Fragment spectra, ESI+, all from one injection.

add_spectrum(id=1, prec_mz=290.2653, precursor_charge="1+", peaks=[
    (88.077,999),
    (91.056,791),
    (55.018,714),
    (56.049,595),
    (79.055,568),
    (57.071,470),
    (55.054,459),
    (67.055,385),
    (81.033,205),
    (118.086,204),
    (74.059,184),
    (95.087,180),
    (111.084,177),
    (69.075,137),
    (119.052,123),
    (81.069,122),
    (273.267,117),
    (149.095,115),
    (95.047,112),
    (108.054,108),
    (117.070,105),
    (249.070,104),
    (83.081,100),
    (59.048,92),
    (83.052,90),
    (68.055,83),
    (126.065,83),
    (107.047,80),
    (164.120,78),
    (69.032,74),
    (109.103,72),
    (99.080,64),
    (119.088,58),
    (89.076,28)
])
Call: Likely formula C16H35NO3 ([M+H]+, ion C16H36NO3+). Likely class: Organonitrogen compounds. This scan alone may not settle the call. Confidence 0.82. Elutes at 2.0 min.
Ranked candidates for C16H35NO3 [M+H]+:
- 44% N,N-bis(2-hydroxyethyl)dodecan-1-amine oxide, CCCCCCCCCCCC[N+]([O-])(CCO)CCO
- 56% something else

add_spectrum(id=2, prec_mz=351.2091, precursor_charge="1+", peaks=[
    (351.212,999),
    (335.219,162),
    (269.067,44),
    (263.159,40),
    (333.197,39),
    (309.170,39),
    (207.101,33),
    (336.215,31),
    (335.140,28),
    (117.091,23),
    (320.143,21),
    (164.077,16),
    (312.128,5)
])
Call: Precursor loses H2O to 333.197. Ranked ion formulas (unconfirmed): C15H31N2O7+ 0.16. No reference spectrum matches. Elutes at 1.9 min.

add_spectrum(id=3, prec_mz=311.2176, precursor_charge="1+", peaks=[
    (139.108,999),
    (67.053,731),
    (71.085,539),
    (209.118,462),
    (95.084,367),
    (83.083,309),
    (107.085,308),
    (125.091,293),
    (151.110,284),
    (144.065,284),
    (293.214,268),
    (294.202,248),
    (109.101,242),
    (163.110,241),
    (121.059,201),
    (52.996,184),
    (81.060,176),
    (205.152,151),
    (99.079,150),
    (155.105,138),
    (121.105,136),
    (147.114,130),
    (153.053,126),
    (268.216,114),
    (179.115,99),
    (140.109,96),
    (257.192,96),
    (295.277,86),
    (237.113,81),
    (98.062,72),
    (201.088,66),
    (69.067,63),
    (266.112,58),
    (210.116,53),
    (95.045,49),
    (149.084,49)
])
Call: Best ion formula, uncertain: C18H31O4+. This scan alone may not settle the call. Confidence 0.89. Elutes at 2.0 min.

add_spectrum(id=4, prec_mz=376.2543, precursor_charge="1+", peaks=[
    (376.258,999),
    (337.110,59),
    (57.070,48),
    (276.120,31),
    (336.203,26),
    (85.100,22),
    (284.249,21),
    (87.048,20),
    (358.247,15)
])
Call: Best ion formula, uncertain: C21H34N3O3+. This scan alone may not settle the call. Elutes at 2.1 min.

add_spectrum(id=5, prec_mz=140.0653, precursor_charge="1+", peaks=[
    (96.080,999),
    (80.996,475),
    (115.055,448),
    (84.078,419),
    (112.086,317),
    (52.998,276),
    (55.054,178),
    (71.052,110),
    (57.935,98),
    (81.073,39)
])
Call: No confident formula. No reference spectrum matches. Elutes at 1.8 min.

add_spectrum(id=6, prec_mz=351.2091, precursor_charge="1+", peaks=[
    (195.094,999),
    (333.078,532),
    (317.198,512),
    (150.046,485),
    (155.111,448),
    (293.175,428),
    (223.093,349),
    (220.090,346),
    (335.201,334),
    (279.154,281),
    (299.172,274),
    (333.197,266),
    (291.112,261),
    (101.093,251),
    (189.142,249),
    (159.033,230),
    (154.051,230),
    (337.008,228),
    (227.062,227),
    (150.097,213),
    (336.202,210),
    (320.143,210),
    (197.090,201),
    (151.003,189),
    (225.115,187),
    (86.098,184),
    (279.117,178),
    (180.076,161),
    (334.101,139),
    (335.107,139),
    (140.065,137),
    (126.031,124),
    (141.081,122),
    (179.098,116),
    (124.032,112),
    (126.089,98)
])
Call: Precursor loses H2O to 333.197. By mass alone: 86.098 C5H12N+. Possible markers: 86.098 (leucine or isoleucine immonium). No confident formula. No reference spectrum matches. Elutes at 1.8 min.

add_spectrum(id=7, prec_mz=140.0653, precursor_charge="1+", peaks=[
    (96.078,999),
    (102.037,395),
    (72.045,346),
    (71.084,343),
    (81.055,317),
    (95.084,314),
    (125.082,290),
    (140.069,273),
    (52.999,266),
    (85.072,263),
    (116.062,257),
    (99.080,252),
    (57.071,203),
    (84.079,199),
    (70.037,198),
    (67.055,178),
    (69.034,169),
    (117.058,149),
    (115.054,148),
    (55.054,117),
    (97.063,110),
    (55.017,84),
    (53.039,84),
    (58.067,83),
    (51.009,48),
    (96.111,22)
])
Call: By mass alone: 84.079 C5H10N+, 71.084 C5H11+, 67.055 C5H7+. Possible markers: 84.079 (lysine or pipecolate immonium). No confident formula. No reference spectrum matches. Elutes at 1.7 min.

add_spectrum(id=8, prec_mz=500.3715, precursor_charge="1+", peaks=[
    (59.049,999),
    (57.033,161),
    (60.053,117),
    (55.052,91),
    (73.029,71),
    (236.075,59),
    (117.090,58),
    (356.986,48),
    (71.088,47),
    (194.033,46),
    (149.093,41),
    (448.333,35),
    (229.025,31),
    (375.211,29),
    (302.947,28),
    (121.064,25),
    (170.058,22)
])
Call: By mass alone: 73.029 C3H5O2+, 59.049 C3H7O+, 57.033 C3H5O+. No confident formula. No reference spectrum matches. Elutes at 1.8 min.

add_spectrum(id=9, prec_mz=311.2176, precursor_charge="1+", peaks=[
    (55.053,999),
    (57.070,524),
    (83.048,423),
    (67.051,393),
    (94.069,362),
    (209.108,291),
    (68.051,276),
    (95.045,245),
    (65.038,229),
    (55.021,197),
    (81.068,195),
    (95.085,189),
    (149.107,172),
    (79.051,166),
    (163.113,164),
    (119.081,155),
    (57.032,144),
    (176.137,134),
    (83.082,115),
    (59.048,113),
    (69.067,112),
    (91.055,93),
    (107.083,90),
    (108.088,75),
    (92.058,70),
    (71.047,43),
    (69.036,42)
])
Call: Assigned ions: 83.048 C5H7O+, 65.038 C5H5+, 57.070 C4H9+, 55.053 C4H7+. Best ion formula, uncertain: C18H31O4+. Much of the strong signal is not assigned to this ion. Elutes at 2.0 min.

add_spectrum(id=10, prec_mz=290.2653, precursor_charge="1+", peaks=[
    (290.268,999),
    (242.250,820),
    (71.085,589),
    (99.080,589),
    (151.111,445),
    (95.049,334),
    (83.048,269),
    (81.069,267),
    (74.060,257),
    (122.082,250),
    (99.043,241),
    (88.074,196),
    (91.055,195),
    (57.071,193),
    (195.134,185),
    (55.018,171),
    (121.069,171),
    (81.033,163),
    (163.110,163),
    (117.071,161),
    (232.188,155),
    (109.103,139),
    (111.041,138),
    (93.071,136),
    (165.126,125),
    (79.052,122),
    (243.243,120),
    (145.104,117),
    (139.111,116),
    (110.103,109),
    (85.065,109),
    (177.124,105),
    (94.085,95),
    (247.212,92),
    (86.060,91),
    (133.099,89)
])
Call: Best ion formula, uncertain: C16H36NO3+. This scan alone may not settle the call. Confidence 0.80. Elutes at 2.0 min.

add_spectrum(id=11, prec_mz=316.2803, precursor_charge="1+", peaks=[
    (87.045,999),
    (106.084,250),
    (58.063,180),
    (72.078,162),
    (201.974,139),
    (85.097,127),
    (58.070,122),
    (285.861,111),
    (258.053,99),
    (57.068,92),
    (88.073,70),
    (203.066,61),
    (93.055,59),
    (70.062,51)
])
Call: The ion is C18H38NO3+. This scan alone may not settle the call. Confidence 0.93. Elutes at 2.1 min.

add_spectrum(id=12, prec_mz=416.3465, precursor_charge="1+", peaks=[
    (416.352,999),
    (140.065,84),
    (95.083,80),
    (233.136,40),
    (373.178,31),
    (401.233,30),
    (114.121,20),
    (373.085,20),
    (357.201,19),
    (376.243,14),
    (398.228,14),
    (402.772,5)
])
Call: Best ion formula, uncertain: C27H46NO2+. This ion alone may not settle the call. Elutes at 2.1 min.

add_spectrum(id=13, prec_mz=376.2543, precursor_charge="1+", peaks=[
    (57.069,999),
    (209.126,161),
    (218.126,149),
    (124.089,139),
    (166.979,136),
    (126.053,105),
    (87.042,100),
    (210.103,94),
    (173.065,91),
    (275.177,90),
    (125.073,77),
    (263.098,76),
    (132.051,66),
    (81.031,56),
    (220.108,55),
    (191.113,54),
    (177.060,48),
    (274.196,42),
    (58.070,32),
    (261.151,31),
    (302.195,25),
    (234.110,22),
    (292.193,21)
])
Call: [M+H]+ of C21H33N3O3; best candidate, uncertain: CC(C)(C)C(=O)Nc1cc(NC(=O)C(C)(C)C)cc(NC(=O)C(C)(C)C)c1. This scan alone may not settle the call. Confidence 0.59. Elutes at 2.1 min.
Ranked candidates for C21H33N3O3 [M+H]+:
- 59% CC(C)(C)C(=O)Nc1cc(NC(=O)C(C)(C)C)cc(NC(=O)C(C)(C)C)c1
- 41% something else

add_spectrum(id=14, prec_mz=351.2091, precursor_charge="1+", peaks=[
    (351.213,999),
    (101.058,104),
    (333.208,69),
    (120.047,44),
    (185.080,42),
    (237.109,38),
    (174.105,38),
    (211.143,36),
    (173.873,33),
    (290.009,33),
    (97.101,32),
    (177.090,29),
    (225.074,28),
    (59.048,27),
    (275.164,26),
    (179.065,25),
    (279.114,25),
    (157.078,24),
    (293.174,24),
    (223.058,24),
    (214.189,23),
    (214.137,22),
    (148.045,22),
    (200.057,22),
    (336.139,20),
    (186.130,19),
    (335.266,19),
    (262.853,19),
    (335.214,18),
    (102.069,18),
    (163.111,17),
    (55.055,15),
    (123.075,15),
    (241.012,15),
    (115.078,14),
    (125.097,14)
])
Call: By mass alone: 97.101 C7H13+, 59.048 C3H7O+, 55.055 C4H7+. No confident formula. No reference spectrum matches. Elutes at 1.8 min.

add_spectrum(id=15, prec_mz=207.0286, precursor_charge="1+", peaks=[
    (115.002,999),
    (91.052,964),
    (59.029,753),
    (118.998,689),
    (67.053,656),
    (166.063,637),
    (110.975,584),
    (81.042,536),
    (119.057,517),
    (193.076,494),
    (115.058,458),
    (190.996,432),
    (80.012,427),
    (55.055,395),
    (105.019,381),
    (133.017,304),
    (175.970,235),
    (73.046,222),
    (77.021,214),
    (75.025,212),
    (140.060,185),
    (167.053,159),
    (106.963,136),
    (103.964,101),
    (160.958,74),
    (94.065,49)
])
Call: By mass alone: 115.002 C4H3O4+, 55.055 C4H7+. No confident formula. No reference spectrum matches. Elutes at 1.9 min.

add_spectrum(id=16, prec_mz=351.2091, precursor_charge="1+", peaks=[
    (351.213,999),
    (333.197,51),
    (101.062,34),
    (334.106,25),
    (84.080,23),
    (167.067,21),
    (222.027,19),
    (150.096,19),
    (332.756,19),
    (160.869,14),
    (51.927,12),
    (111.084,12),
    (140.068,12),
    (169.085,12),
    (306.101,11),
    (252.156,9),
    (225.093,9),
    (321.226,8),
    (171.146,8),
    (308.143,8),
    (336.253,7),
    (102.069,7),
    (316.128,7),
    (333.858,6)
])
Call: Precursor loses H2O to 333.197, C6H12O6 to 171.146. By mass alone: 84.080 C5H10N+. Possible markers: 84.080 (lysine or pipecolate immonium). No confident formula. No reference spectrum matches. Elutes at 1.8 min.

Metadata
Source: Antarctic bacteria
MS platform: Agilent QTOF
This injection: treatment: untreated control; medium: SCA
Study: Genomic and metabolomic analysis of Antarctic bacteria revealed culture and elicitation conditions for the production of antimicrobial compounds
